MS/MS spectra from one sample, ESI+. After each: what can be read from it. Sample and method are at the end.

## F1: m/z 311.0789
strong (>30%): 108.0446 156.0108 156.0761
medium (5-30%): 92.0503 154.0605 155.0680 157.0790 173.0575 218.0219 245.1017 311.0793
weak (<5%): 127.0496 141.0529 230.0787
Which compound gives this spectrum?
[M+H]+ of C12H14N4O4S, probably Sulfadimethoxine, COc1cc(NS(=O)(=O)c2ccc(N)cc2)nc(OC)n1. Elutes at 3.9 min.
Candidates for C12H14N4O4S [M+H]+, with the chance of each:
Sulfadimethoxine, COc1cc(NS(=O)(=O)c2ccc(N)cc2)nc(OC)n1 (79%)
sulphamoprine, COc1cc(OC)nc(NS(=O)(=O)c2ccc(N)cc2)n1 (9%)
Sulfadoxine, COc1ncnc(NS(=O)(=O)c2ccc(N)cc2)c1OC (5%)
none of these (7%)
Annotated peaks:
92.0503 C6H6N+
108.0446 C6H6NO+
127.0496 C5H7N2O2+
154.0605 C6H8N3O2+
156.0108 C6H6NO2S+
156.0761 C6H10N3O2+
173.0575 C6H9N2O4+
245.1017 C12H13N4O2+ (loss of H2O2S)
311.0793 precursor

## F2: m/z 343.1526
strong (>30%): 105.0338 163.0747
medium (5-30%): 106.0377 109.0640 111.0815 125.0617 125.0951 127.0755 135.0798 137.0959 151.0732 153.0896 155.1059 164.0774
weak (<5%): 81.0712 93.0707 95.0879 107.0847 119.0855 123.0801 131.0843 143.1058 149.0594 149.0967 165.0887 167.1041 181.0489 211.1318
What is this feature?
[M+H]+ of C20H22O5; a weak lead is Di(propylene glycol) dibenzoate, CC(COCC(C)OC(=O)c1ccccc1)OC(=O)c1ccccc1 or something close to it. This scan alone may not settle the call. Elutes at 3.9 min.
Candidates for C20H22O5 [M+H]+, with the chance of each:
Di(propylene glycol) dibenzoate, CC(COCC(C)OC(=O)c1ccccc1)OC(=O)c1ccccc1 (37%)
2-(2-benzoyloxypropoxy)propyl benzoate, CC(COC(=O)c1ccccc1)OCC(C)OC(=O)c1ccccc1 (23%)
3-(3-benzoyloxypropoxy)propyl benzoate, O=C(OCCCOCCCOC(=O)c1ccccc1)c1ccccc1 (11%)
3-(2-benzoyloxypropoxy)propyl benzoate, CC(COCCCOC(=O)c1ccccc1)OC(=O)c1ccccc1 (3%)
none of these (26%)
Annotated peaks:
81.0712 C6H9+
93.0707 C7H9+
105.0338 C7H5O+
107.0847 C8H11+
109.0640 C7H9O+
111.0815 C7H11O+
119.0855 C9H11+
123.0801 C8H11O+
125.0951 C8H13O+
127.0755 C7H11O2+
131.0843 C10H11+
135.0798 C9H11O+
137.0959 C9H13O+
149.0594 C9H9O2+
153.0896 C9H13O2+
155.1059 C9H15O2+
163.0747 C10H11O2+
181.0489 C9H9O4+
211.1318 C12H19O3+

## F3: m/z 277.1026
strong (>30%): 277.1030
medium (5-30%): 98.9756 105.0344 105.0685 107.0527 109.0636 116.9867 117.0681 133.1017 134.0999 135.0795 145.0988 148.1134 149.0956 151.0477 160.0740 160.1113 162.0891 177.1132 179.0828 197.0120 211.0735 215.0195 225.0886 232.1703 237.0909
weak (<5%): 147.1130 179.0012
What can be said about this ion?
Ion formula probably C13H18NaO5+. This scan alone may not settle the call. Elutes at 3.9 min.
Annotated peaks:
105.0344 C7H5O+
133.1017 C10H13+
277.1030 precursor

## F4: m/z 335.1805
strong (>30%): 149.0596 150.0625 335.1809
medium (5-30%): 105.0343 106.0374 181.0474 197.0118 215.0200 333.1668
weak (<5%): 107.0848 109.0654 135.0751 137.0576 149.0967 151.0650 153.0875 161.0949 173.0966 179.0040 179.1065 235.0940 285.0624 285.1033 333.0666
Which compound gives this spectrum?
Ion formula probably C17H28NaO5+. Another ion of the same compound would help confirm this. Elutes at 3.9 min.
Annotated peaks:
105.0343 C7H5O+
137.0576 C6H10NaO2+
149.0596 C9H9O2+
181.0474 C7H10NaO4+
335.1809 precursor

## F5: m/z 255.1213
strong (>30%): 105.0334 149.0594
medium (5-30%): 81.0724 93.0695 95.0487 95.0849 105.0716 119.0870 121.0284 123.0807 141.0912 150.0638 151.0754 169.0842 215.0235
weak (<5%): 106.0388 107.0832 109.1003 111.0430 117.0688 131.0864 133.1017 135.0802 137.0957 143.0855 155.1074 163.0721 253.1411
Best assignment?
[M+H]+ of C13H18O5; best candidate, uncertain: 2-[2-(2-hydroxyethoxy)ethoxy]ethyl benzoate, O=C(OCCOCCOCCO)c1ccccc1. This scan alone may not settle the call. Elutes at 3.9 min.
Candidates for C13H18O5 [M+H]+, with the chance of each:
2-[2-(2-hydroxyethoxy)ethoxy]ethyl benzoate, O=C(OCCOCCOCCO)c1ccccc1 (66%)
none of these (34%)
Annotated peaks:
93.0695 C7H9+
95.0487 C6H7O+
95.0849 C7H11+
105.0334 C7H5O+
105.0716 C8H9+
109.1003 C8H13+
117.0688 C9H9+
119.0870 C9H11+
121.0284 C7H5O2+
123.0807 C8H11O+
131.0864 C10H11+
133.1017 C10H13+
135.0802 C9H11O+
137.0957 C9H13O+
141.0912 C8H13O2+
143.0855 C11H11+
149.0594 C9H9O2+
151.0754 C9H11O2+
155.1074 C9H15O2+
169.0842 C9H13O3+ (loss of C4H6O2)

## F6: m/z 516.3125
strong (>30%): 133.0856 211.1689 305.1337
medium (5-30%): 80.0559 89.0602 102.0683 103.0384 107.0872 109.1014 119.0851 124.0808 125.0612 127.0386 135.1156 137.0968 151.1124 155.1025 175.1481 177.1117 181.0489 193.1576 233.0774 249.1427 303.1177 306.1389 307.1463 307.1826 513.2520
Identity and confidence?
Ion formula probably C26H46NO9+. This scan alone may not settle the call. Elutes at 4.0 min.
Annotated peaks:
89.0602 C4H9O2+
103.0384 C4H7O3+
107.0872 C8H11+
109.1014 C8H13+
119.0851 C9H11+
125.0612 C7H9O2+
127.0386 C6H7O3+
133.0856 C6H13O3+
135.1156 C10H15+
137.0968 C9H13O+
151.1124 C10H15O+
175.1481 C13H19+
177.1117 C8H17O4+
181.0489 C9H9O4+
193.1576 C13H21O+
211.1689 C13H23O2+

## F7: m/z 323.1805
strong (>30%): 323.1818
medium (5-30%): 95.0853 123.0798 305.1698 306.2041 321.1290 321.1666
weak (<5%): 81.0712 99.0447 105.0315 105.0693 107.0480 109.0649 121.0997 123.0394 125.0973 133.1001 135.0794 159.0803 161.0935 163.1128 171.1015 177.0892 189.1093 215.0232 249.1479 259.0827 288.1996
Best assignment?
C16H28NaO5+; most likely C16H28O5 as [M+Na]+. No structure assigned. This scan alone may not settle the call. Elutes at 4.1 min.
Annotated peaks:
81.0712 C6H9+
95.0853 C7H11+
99.0447 C5H7O2+
105.0315 C5H6NaO+
109.0649 C7H9O+
125.0973 C8H13O+
159.0803 C11H11O+
161.0935 C9H14NaO+
163.1128 C11H15O+
171.1015 C9H15O3+
305.1698 C16H26NaO4+ (loss of H2O)
323.1818 precursor

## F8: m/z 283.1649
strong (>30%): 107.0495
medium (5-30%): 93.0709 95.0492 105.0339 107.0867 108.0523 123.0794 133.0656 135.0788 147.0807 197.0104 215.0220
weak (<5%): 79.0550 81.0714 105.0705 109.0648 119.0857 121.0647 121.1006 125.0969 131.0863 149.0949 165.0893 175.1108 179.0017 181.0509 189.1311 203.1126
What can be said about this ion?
By mass alone: 107.0867 C8H11+, 93.0709 C7H9+. Candidate ion formulas, none certain: C14H23N2O4+ (score 0.32, explains 91%). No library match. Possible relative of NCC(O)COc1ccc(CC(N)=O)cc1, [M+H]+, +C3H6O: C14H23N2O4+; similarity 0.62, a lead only. Elutes at 4.1 min.

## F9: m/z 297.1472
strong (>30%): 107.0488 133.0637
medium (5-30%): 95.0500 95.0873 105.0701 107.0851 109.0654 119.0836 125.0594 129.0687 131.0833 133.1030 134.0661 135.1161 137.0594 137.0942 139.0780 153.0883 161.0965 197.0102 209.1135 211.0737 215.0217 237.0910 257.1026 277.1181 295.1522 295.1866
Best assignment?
Ion formula probably C19H21O3+. Elutes at 4.1 min.
Annotated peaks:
95.0500 C6H7O+
95.0873 C7H11+
105.0701 C8H9+
107.0488 C7H7O+
107.0851 C8H11+
109.0654 C7H9O+
119.0836 C9H11+
125.0594 C7H9O2+
129.0687 C10H9+
133.0637 C9H9O+
133.1030 C10H13+
135.1161 C10H15+
137.0594 C8H9O2+
161.0965 C11H13O+
211.0737 C14H11O2+ (loss of C5H10O)
237.0910 C16H13O2+ (loss of C3H8O)

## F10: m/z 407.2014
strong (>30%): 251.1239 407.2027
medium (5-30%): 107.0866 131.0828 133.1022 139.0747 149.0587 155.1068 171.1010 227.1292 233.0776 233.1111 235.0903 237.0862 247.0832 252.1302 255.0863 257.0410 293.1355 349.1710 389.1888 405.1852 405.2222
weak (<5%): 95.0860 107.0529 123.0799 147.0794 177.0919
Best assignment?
Ion formula probably C20H32NaO7+. This scan alone may not settle the call. Elutes at 4.2 min.
Annotated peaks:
95.0860 C7H11+
107.0866 C8H11+
133.1022 C10H13+
155.1068 C9H15O2+
177.0919 C11H13O2+
227.1292 C12H19O4+
233.0776 C11H14NaO4+
247.0832 C10H15O7+
251.1239 C12H20NaO4+
407.2027 precursor

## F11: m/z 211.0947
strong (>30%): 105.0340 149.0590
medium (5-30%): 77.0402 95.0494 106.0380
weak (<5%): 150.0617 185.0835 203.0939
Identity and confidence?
[M+H]+ of C11H14O4, probably 2-(2-Hydroxyethoxy)ethyl benzoate, O=C(OCCOCCO)c1ccccc1. Likely class: Benzene and substituted derivatives. Elutes at 4.2 min.
Candidates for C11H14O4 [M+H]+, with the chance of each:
2-(2-Hydroxyethoxy)ethyl benzoate, O=C(OCCOCCO)c1ccccc1 (73%)
none of these (27%)
Annotated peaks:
77.0402 C6H5+ phenyl
95.0494 C6H7O+
105.0340 C7H5O+ benzoyl
149.0590 C9H9O2+ (loss of C2H6O2)

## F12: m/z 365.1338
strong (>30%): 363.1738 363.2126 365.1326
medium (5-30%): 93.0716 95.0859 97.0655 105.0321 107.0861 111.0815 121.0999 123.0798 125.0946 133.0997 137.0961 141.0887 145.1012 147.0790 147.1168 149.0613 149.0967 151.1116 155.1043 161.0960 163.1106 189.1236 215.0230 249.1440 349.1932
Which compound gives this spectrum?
Ion formula probably C20H22NaO5+. Another ion of the same compound would help confirm this. Elutes at 4.3 min.
Annotated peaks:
93.0716 C7H9+
95.0859 C7H11+
97.0655 C6H9O+
107.0861 C8H11+
111.0815 C7H11O+
137.0961 C9H13O+
141.0887 C6H14NaO2+
145.1012 C11H13+
147.1168 C11H15+
149.0613 C9H9O2+
149.0967 C10H13O+
151.1116 C10H15O+
161.0960 C11H13O+
365.1326 precursor

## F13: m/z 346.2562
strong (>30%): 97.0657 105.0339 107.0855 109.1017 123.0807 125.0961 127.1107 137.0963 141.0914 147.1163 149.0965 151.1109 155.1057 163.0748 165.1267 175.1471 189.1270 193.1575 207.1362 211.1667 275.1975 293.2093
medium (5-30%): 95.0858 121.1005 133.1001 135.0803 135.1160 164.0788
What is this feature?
C18H36NO5+; most likely C18H32O5 as [M+NH4]+. No structure assigned. Elutes at 4.3 min.
Annotated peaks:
95.0858 C7H11+
97.0657 C6H9O+
105.0339 C7H5O+
107.0855 C8H11+
109.1017 C8H13+
121.1005 C9H13+
123.0807 C8H11O+
125.0961 C8H13O+
127.1107 C8H15O+
133.1001 C10H13+
135.0803 C9H11O+
135.1160 C10H15+
137.0963 C9H13O+
141.0914 C8H13O2+
147.1163 C11H15+
149.0965 C10H13O+
151.1109 C10H15O+
155.1057 C9H15O2+
163.0748 C10H11O2+
165.1267 C11H17O+
175.1471 C13H19+
189.1270 C13H17O+
275.1975 C18H27O2+ (loss of H9NO3)
293.2093 C18H29O3+ (loss of 2 H2O + NH3)

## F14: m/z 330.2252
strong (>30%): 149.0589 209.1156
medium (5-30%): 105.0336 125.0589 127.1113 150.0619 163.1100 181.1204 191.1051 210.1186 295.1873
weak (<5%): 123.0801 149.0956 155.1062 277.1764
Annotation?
C17H32NO5+; most likely C17H28O5 as [M+NH4]+. No structure assigned. This scan alone may not settle the call. Elutes at 4.3 min.
Annotated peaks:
105.0336 C7H5O+
125.0589 C7H9O2+
127.1113 C8H15O+
149.0589 C9H9O2+
163.1100 C11H15O+
181.1204 C11H17O2+
295.1873 C17H27O4+ (loss of H2O + NH3)

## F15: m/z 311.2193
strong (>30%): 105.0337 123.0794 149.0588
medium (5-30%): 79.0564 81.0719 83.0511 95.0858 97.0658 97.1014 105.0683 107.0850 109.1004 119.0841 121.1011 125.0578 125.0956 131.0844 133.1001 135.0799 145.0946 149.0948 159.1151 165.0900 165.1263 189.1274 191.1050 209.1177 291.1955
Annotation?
Ion formula probably C18H31O4+. Elutes at 4.4 min.
Annotated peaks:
95.0858 C7H11+
97.0658 C6H9O+
97.1014 C7H13+
105.0337 C7H5O+
105.0683 C8H9+
107.0850 C8H11+
109.1004 C8H13+
119.0841 C9H11+
121.1011 C9H13+
123.0794 C8H11O+
125.0578 C7H9O2+
125.0956 C8H13O+
131.0844 C10H11+
133.1001 C10H13+
135.0799 C9H11O+
149.0588 C9H9O2+
149.0948 C10H13O+
159.1151 C12H15+
165.0900 C10H13O2+
165.1263 C11H17O+
209.1177 C12H17O3+

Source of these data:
Sample origin: Homo sapiens
Instrument: maXis
Study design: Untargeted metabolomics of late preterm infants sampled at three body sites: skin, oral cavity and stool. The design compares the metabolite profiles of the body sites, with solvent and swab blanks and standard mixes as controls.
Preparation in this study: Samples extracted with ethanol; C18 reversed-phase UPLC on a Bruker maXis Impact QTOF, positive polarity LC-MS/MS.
Method: C18 RP-UPLC maXis Impact positive mode
Clinical group: healthy late preterm infant
Material: oral cavity swab
